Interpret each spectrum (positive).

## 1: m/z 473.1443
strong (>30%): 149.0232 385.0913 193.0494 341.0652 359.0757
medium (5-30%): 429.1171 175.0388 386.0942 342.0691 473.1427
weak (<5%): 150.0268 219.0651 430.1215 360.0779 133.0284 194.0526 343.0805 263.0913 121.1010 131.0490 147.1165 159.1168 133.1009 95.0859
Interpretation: No confident formula. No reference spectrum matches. RT 4.0 min.

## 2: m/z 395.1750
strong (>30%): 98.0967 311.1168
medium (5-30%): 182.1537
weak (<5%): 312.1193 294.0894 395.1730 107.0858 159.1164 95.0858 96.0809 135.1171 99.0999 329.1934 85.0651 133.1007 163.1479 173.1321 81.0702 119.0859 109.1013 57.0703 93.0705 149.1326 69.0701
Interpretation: Small ions: 98.0967 C6H12N+. No confident formula. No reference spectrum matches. RT 4.0 min.

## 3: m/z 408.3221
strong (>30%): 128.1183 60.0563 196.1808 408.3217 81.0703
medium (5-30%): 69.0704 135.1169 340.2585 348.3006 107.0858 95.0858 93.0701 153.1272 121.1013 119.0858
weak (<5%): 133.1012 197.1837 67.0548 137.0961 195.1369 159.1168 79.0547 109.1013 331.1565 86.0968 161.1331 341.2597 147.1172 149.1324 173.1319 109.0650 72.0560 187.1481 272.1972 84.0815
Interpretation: Small ions: 128.1183 C6H14N3+, 119.0858 C9H11+, 107.0858 C8H11+, 95.0858 C7H11+, 93.0701 C7H9+, 81.0703 C6H9+, 69.0704 C5H9+. No confident formula. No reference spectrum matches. RT 3.9 min.

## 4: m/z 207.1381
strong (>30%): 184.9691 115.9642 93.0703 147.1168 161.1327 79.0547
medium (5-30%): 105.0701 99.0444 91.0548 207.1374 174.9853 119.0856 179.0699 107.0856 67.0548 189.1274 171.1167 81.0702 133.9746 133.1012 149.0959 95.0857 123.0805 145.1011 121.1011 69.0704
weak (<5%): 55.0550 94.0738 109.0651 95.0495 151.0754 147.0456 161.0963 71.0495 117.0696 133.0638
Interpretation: Small ions: 161.1327 C12H17+, 145.1011 C11H13+, 119.0856 C9H11+, 107.0856 C8H11+, 105.0701 C8H9+, 95.0857 C7H11+, 93.0703 C7H9+, 91.0548 C7H7+, 81.0702 C6H9+, 79.0547 C6H7+, 69.0704 C5H9+, 67.0548 C5H7+. Often a marker: 91.0548 (benzyl or tropylium); isomers are possible. No confident formula. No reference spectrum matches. RT 4.1 min.

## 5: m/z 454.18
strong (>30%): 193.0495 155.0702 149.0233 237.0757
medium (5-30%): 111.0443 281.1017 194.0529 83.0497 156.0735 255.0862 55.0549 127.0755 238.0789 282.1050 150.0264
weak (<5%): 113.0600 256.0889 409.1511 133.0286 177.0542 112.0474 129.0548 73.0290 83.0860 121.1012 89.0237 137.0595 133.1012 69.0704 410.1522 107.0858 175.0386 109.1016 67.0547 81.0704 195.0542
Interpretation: Ion C22H29O10+, likely [M+H]+ of C22H28O10; structure open. Likely class: Carboxylic acids and derivatives. The selected precursor is its M+1 isotope peak. RT 3.9 min.

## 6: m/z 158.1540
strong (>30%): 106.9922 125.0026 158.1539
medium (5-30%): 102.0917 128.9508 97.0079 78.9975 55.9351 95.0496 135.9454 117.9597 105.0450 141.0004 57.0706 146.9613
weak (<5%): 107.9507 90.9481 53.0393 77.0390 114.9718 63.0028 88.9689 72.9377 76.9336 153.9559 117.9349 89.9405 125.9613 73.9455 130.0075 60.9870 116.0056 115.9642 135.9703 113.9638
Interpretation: Small ions: 57.0706 C4H9+. No confident formula. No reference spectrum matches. RT 3.9 min.

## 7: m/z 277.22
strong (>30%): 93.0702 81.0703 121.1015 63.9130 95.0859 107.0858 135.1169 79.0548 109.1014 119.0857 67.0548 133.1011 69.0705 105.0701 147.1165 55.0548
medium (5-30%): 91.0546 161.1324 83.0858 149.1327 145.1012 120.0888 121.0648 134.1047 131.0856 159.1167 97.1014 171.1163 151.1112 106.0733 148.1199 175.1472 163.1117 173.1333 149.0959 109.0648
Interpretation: Small ions: 69.0705 C5H9+, 67.0548 C5H7+, 55.0548 C4H7+. No confident formula. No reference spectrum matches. RT 4.0 min.

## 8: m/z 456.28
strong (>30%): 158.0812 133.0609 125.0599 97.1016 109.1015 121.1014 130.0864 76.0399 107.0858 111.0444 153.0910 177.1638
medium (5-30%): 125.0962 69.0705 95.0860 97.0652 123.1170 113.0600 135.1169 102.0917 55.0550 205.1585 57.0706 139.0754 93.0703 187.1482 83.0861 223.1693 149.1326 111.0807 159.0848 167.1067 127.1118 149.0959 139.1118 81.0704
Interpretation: Small ions: 109.1015 C8H13+, 107.0858 C8H11+, 97.1016 C7H13+, 97.0652 C6H9O+, 95.0860 C7H11+, 93.0703 C7H9+, 83.0861 C6H11+, 81.0704 C6H9+, 76.0399 C2H6NO2+, 69.0705 C5H9+, 57.0706 C4H9+, 55.0550 C4H7+. No confident formula. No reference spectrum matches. RT 4.1 min.

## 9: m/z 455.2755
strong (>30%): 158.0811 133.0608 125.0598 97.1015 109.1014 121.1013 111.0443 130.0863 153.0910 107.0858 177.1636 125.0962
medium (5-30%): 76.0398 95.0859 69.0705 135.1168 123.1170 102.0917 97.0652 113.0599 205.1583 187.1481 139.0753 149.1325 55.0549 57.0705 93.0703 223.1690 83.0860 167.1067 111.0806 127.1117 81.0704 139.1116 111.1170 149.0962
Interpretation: Small ions: 111.1170 C8H15+, 109.1014 C8H13+, 107.0858 C8H11+, 97.1015 C7H13+, 97.0652 C6H9O+, 95.0859 C7H11+, 93.0703 C7H9+, 83.0860 C6H11+, 81.0704 C6H9+, 76.0398 C2H6NO2+, 69.0705 C5H9+, 57.0705 C4H9+, 55.0549 C4H7+. No confident formula. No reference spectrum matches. RT 4.1 min.

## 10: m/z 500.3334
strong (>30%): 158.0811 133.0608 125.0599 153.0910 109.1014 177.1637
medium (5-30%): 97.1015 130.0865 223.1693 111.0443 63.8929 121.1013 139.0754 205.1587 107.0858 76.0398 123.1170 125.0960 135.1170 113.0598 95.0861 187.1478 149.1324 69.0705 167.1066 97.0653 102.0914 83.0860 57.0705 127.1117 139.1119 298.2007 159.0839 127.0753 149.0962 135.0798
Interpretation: Small ions: 109.1014 C8H13+, 107.0858 C8H11+, 97.1015 C7H13+, 97.0653 C6H9O+, 95.0861 C7H11+, 83.0860 C6H11+, 76.0398 C2H6NO2+, 69.0705 C5H9+, 57.0705 C4H9+. No confident formula. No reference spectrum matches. RT 4.1 min.

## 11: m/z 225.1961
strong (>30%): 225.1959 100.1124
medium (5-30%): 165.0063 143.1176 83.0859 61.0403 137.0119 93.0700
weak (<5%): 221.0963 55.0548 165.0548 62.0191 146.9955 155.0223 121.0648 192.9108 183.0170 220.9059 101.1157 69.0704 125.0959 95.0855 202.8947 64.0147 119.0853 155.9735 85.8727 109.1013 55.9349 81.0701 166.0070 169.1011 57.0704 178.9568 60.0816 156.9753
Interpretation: Small ions: 100.1124 C6H14N+, 93.0700 C7H9+, 83.0859 C6H11+. No confident formula. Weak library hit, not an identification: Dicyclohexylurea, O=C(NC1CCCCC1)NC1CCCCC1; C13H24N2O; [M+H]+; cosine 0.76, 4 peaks. RT 4.0 min.

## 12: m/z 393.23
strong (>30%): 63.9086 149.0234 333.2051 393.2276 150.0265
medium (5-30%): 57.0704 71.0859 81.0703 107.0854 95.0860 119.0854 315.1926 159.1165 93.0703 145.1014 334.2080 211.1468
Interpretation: Small ions: 159.1165 C12H15+, 145.1014 C11H13+, 119.0854 C9H11+, 107.0854 C8H11+, 95.0860 C7H11+, 93.0703 C7H9+, 81.0703 C6H9+, 71.0859 C5H11+, 57.0704 C4H9+. No confident formula. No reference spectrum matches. RT 3.9 min.

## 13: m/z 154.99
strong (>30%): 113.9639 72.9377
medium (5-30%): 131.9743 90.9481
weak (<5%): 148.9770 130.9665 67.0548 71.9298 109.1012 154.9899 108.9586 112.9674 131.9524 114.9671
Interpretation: Reads as inorganic or metal-containing ion. RT 3.9 min.

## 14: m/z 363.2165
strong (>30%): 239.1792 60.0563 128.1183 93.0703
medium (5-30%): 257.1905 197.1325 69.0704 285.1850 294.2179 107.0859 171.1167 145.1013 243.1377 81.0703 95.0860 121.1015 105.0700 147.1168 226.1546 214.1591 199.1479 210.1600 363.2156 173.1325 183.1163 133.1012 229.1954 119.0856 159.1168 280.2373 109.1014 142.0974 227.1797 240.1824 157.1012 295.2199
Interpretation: Small ions: 173.1325 C13H17+, 171.1167 C13H15+, 159.1168 C12H15+, 157.1012 C12H13+, 145.1013 C11H13+, 142.0974 C6H12N3O+, 128.1183 C6H14N3+, 119.0856 C9H11+, 109.1014 C8H13+, 107.0859 C8H11+, 105.0700 C8H9+, 95.0860 C7H11+, 93.0703 C7H9+, 81.0703 C6H9+, 69.0704 C5H9+. No confident formula. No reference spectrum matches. RT 3.9 min.

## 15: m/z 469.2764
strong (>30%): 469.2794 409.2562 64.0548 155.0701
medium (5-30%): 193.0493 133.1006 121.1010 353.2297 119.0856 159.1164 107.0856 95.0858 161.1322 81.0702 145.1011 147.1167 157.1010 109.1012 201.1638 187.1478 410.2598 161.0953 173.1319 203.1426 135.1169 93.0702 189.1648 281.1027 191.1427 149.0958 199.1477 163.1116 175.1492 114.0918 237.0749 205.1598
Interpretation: Small ions: 161.1322 C12H17+, 159.1164 C12H15+, 157.1010 C12H13+, 145.1011 C11H13+, 119.0856 C9H11+, 114.0918 C6H12NO+, 109.1012 C8H13+, 107.0856 C8H11+, 95.0858 C7H11+, 93.0702 C7H9+, 81.0702 C6H9+. No confident formula. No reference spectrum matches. RT 3.9 min.

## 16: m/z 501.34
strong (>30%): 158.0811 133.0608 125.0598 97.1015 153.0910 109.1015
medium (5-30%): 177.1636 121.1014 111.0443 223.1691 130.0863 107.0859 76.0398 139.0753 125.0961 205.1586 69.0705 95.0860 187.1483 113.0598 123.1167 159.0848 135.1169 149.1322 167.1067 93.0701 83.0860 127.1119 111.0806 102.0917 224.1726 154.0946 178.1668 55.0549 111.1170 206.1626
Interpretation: Small ions: 111.1170 C8H15+, 109.1015 C8H13+, 107.0859 C8H11+, 97.1015 C7H13+, 95.0860 C7H11+, 93.0701 C7H9+, 83.0860 C6H11+, 76.0398 C2H6NO2+, 69.0705 C5H9+, 55.0549 C4H7+. No confident formula. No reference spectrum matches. RT 4.1 min.

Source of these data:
Organism: Euphorbiaceae
Acquired on: Q-Exactive Plus
Preparation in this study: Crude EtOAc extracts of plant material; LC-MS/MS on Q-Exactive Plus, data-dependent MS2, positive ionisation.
Material: plant crude extract
Setting: New Caledonia
Extract: ethyl acetate
Method: Q-Exactive Plus, ddMS2, positive mode
Title: New Caledonian Euphorbiaceae part2
Repository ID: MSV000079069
